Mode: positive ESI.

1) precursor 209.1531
67.0548(9) (C5H7+ (loss of C8H14O2)),79.0547(9) (C6H7+ (loss of C7H14O2)),81.0704(7) (C6H9+ (loss of C7H12O2)),84.9602(61),85.9634(7),91.0546(8) (C7H7+ (loss of C6H14O2)),102.9705(10),105.0702(7) (C8H9+ (loss of C5H12O2)),109.0650(100) (C7H9O+ (loss of C6H12O)),109.1014(11) (C8H13+ (loss of C5H8O2)),121.9935(9),123.0805(8) (C8H11O+ (loss of C5H10O)),131.0856(8) (C10H11+ (loss of C3H10O2)),135.0804(25) (C9H11O+ (loss of C4H10O)),145.0093(12),173.1324(7) (C13H17+ (loss of 2 H2O)),191.1427(17) (C13H19O+ (loss of H2O)),209.1533(9) (C13H21O2+ precursor)
Result: C13H21O2+; most likely C13H20O2 as [M+H]+. No structure assigned. (p = 0.80). tR 9.3 min.

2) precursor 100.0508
55.0186(4),55.0297(2),55.0549(58),56.0138(4),56.0501(4),57.0454(45) (C2H5N2+ (loss of HNCO)),57.0705(2),58.0294(3),58.0658(8),72.0450(4),72.0813(11),73.0402(2),82.0294(3),82.0656(7),83.0245(100) (C3H3N2O+ (loss of NH3)),83.0860(70),100.0509(79) (C3H6N3O+ precursor)
Result: Best ion formula, uncertain: C3H6N3O+. (p = 0.80). tR 9.3 min.

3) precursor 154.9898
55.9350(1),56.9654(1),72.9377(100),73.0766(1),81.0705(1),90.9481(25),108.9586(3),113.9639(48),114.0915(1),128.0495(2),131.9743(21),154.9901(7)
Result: Likely inorganic or metal-containing ion. (p = 0.80). tR 9.3 min.

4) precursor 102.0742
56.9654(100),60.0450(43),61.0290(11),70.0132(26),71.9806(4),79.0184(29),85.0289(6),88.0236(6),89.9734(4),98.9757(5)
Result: No confident formula. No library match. tR 9.4 min.

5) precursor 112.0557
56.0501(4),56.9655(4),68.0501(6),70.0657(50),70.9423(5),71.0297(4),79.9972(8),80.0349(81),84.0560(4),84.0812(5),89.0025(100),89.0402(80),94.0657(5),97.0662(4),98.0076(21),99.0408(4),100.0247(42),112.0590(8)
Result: No confident formula. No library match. tR 9.3 min.

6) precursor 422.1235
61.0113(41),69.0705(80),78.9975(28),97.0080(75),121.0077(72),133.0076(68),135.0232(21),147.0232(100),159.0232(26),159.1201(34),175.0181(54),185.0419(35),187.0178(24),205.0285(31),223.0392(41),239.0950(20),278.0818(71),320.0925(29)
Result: Small ions: 69.0705 C5H9+. No confident formula. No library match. tR 9.1 min.

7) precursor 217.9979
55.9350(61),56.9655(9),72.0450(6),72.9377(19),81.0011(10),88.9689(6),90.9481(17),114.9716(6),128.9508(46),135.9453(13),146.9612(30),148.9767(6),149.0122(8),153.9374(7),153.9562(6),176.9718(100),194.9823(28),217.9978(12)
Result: Likely inorganic or metal-containing ion. (p = 0.80). tR 9.3 min.

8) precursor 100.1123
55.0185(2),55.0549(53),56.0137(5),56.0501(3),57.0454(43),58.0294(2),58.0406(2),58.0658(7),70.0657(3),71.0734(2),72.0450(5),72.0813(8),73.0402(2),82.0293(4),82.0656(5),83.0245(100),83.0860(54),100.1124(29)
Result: Best ion formula, uncertain: C6H14N+. tR 9.2 min.

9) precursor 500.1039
101.0087(42),116.9858(24),119.0191(52),131.0190(15),134.9961(25),143.0189(44) (C2H7O7+),158.9961(46) (C2H7O6S+),161.0294(25),177.0066(11),196.1182(17) (C7H18NO5+),203.0398(10) (C4H11O9+),221.0504(21),244.1214(17),260.1163(12),276.0934(15),284.1162(100) (C10H22NO6S+),302.1267(21) (C10H24NO7S+ (loss of C6H7NaO2S2)),316.9842(19)
Result: [M+Na]+ of C16H31NO9S3; probably (Methylsulfanyl)octyl glucosinolate, CSCCCCCCCCC(=NOS(=O)(=O)O)SC1OC(CO)C(O)C(O)C1O or a near isomer. Another ion of the same compound would help confirm this. (p = 0.78). tR 9.1 min.

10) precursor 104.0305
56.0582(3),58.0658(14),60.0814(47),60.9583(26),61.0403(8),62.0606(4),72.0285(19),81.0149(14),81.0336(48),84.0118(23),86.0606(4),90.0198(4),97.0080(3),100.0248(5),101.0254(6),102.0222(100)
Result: No confident formula. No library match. tR 9.3 min.

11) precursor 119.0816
52.9520(3),60.0451(100) (C2H6NO+ (loss of C2H5NO)),64.0638(3),72.9377(28),89.9640(3),90.9483(3),91.0547(19),97.0675(3),113.9639(41),119.0855(5)
Result: Best ion formula, uncertain: C4H11N2O2+. (p = 0.60). tR 9.3 min.

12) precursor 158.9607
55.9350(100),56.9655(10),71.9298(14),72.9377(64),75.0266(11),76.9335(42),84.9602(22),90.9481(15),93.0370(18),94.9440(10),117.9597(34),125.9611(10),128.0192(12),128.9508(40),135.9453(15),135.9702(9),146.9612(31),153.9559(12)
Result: Likely inorganic or metal-containing ion. (p = 0.80). tR 9.3 min.

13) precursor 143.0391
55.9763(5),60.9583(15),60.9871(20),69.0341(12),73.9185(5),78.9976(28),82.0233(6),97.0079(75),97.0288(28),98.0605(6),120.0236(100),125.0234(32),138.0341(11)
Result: Small ions: 98.0605 C5H8NO+, 69.0341 C4H5O+. No confident formula. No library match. tR 9.3 min.

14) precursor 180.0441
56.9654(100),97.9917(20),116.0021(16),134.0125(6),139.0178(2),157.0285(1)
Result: Reads as calcium adduct ion (CaC6H10N3O+). (p = 0.90). tR 9.2 min.

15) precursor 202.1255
55.0549(18) (C4H7+ (loss of C6H13NOS)),55.9351(10),61.0113(10) (C2H5S+ (loss of C8H15NO)),65.0062(14) (CH5OS+ (loss of C9H15N)),67.0549(28) (C5H7+ (loss of C5H13NOS)),69.0705(11) (C5H9+ (loss of C5H11NOS)),79.0548(28) (C6H7+ (loss of C4H13NOS)),81.0704(15) (C6H9+ (loss of C4H11NOS)),82.0656(27) (C5H8N+ (loss of C5H12OS)),84.0813(9) (C5H10N+ (loss of C5H10OS)),91.0546(11) (C7H7+ (loss of C3H13NOS)),93.0703(43) (C7H9+ (loss of C3H11NOS)),95.0859(19) (C7H11+ (loss of C3H9NOS)),96.0812(27) (C6H10N+ (loss of C4H10OS)),121.1012(10) (C9H13+ (loss of CH7NOS)),128.9509(9),138.1277(52) (C9H16N+ (loss of CH4OS)),202.1258(100) (C10H20NOS+ precursor)
Result: [M+H]+ of C10H19NOS; best candidate, uncertain: 9-methanesulfinylnonanenitrile, C[S+]([O-])CCCCCCCCC#N. (p = 0.66). tR 9.1 min.
Ranked candidates for C10H19NOS [M+H]+: 0.66 9-methanesulfinylnonanenitrile, C[S+]([O-])CCCCCCCCC#N; 0.34 none of these

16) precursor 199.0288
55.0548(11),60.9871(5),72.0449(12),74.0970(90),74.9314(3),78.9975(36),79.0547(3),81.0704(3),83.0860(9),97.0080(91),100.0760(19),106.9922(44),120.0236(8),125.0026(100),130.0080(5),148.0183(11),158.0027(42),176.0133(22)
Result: Small ions: 72.0449 C3H6NO+, 55.0548 C4H7+. No confident formula. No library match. tR 9.4 min.

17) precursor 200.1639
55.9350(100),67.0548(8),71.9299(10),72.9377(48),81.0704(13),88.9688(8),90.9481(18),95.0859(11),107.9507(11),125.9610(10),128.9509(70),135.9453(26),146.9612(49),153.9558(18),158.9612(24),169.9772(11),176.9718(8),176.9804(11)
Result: Best ion formula, uncertain: C11H22NO2+. The call may need more than this one scan. Much of the strong signal is not assigned to this ion. tR 9.2 min.

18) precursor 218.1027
55.0549(36) (C4H7+ (loss of C6H13NS2)),55.9350(13),61.0113(11) (C2H5S+ (loss of C8H15NS)),67.0549(31) (C5H7+ (loss of C5H13NS2)),69.0705(41) (C5H9+ (loss of C5H11NS2)),79.0548(40) (C6H7+ (loss of C4H13NS2)),81.0704(21) (C6H9+ (loss of C4H11NS2)),82.0657(39) (C5H8N+ (loss of C5H12S2)),84.0813(11) (C5H10N+ (loss of C5H10S2)),91.0546(13) (C7H7+ (loss of C3H13NS2)),93.0704(79) (C7H9+ (loss of C3H11NS2)),95.0859(22) (C7H11+ (loss of C3H9NS2)),96.0812(34) (C6H10N+ (loss of C4H10S2)),121.1013(15) (C9H13+ (loss of CH7NS2)),138.1277(100) (C9H16N+ (loss of CH4S2)),170.0997(17) (C9H16NS+ (loss of CH4S)),176.9718(22),218.1029(23) (C10H20NS2+ precursor)
Result: C10H20NS2+; most likely C10H19NS2 as [M+H]+. No structure assigned. (p = 0.84). tR 9.1 min.

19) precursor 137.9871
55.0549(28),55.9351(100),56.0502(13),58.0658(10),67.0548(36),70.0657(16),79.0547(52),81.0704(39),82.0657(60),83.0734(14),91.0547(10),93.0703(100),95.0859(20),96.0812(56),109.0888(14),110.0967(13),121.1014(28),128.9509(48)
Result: Reads as iron adduct ion (FeC4H6N2+). (p = 0.95). tR 9.2 min.

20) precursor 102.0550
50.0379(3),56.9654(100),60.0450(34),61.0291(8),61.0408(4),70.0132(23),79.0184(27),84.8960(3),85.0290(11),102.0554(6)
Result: C4H8NO2+; most likely C4H7NO2 as [M+H]+. No structure assigned. Much of the strong signal is not assigned to this ion. tR 9.3 min.

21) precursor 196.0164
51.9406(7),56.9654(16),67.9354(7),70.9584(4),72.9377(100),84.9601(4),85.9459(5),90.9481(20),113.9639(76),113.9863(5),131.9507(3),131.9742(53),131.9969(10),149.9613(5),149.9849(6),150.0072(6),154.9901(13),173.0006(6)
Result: Likely inorganic or metal-containing ion. (p = 0.80). tR 9.2 min.

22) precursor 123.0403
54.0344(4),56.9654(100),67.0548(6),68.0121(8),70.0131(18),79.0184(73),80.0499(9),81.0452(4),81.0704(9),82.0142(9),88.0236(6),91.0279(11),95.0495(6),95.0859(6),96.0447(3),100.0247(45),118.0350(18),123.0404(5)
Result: Small ions: 67.0548 C5H7+. No confident formula. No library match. tR 9.3 min.

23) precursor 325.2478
67.0548(33) (C5H7+),75.0266(56),79.0548(32) (C6H7+),81.0704(27) (C6H9+),91.0546(27) (C7H7+),93.0371(100),93.0702(24) (C7H9+),95.0859(25) (C7H11+),105.0701(18) (C8H9+),116.0529(15),119.0856(12) (C9H11+),133.1011(13) (C10H13+ (loss of C8H20N2O3)),145.1010(11) (C11H13+ (loss of C7H20N2O3)),147.1167(11) (C11H15+ (loss of C7H18N2O3)),161.0959(11) (C11H13O+ (loss of C7H20N2O2)),255.1740(19),273.1842(28),290.2111(13) (C18H28NO2+ (loss of H2O + NH3))
Result: Best ion formula, uncertain: C18H33N2O3+. The call may need more than this one scan. (p = 0.57). tR 9.2 min.

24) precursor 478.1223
55.0549(41) (C4H7+),61.0113(18) (C2H5S+),67.0549(31) (C5H7+),69.0341(20) (C4H5O+),69.0705(40) (C5H9+),79.0548(33) (C6H7+),81.0341(11) (C5H5O+),81.0704(19) (C6H9+),82.0656(30) (C5H8N+),85.0289(45) (C4H5O2+),93.0703(69) (C7H9+),95.0859(19) (C7H11+),96.0812(25) (C6H10N+),97.0290(11) (C5H5O2+),121.1013(25) (C9H13+),138.1277(100) (C9H16N+),155.0891(12) (C9H15S+),236.1136(52)
Result: [M+H]+ of C16H31NO9S3; probably (Methylsulfanyl)octyl glucosinolate, CSCCCCCCCCC(=NOS(=O)(=O)O)SC1OC(CO)C(O)C(O)C1O or a near isomer. Likely class: Organooxygen compounds. (p = 0.84). tR 9.1 min.
Ranked candidates for C16H31NO9S3 [M+H]+: 0.27 (Methylsulfanyl)octyl glucosinolate, CSCCCCCCCCC(=NOS(=O)(=O)O)SC1OC(CO)C(O)C(O)C1O; 0.73 none of these

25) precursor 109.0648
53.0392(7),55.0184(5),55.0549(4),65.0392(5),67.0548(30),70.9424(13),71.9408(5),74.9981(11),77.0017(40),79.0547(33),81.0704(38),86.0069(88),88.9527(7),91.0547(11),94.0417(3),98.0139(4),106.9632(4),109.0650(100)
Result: C7H9O+; most likely C7H8O as [M+H]+. No structure assigned. tR 9.4 min.

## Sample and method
Organism or sample type: Arabidopsis thaliana
Instrument: Q Exactive
Study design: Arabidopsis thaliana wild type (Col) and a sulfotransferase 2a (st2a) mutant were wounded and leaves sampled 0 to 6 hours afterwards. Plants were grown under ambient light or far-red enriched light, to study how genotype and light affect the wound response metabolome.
Sample metadata: material: leaves; method: C18 reverse phase, positive ESI, Q Exactive; time: 0 h after wounding; setting: ambient light; genotype: sulfotransferase 2a mutant; extract: methanol-water (1:1); treatment: wounding
Project: Athaliana WT mutant 0-6h positive mode
Accession: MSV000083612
